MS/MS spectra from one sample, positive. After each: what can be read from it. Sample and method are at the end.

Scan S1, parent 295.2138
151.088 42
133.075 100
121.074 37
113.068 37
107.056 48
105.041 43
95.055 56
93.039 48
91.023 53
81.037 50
Small ions: 133.075 C8H9N2+. No confident formula. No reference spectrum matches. Elutes at 4.7 min.

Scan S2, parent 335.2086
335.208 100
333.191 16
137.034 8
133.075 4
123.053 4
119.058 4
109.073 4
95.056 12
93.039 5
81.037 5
Small ions: 133.075 C8H9N2+. No confident formula. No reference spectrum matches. Elutes at 4.7 min.

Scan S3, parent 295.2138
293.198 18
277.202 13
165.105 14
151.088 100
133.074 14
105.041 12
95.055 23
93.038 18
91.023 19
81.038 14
Precursor loses H2O to 277.202. No confident formula. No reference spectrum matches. Elutes at 4.7 min.

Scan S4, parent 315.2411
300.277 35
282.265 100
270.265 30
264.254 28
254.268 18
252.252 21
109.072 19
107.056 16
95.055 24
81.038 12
No confident formula. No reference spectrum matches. Elutes at 4.6 min.

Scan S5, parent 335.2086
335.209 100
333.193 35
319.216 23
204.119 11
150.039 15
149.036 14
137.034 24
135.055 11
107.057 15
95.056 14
No confident formula. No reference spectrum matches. Elutes at 4.7 min.

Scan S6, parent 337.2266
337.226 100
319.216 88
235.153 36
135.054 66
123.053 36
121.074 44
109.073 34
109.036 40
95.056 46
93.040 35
Precursor loses H2O to 319.216. No confident formula. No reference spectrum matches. Elutes at 4.7 min.

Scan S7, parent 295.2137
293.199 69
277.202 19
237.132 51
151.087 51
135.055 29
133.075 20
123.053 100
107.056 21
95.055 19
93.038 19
Precursor loses H2O to 277.202. Small ions: 133.075 C8H9N2+. No confident formula. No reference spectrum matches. Elutes at 4.7 min.

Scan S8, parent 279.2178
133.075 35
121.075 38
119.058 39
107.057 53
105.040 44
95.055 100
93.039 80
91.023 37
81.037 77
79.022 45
Small ions: 133.075 C8H9N2+. No confident formula. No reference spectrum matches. Elutes at 4.6 min.

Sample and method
Source: Clitocybe Gray Group
Mass spectrometer: impact HD
Sample: extract: methanol; setting: wild collected, mushroom festival, rural; material: mushroom fruiting body tissue
Study: Mount Pisgah Mushrooms 2019 Samples
Tags: Mushrooms, Mount Pisgah
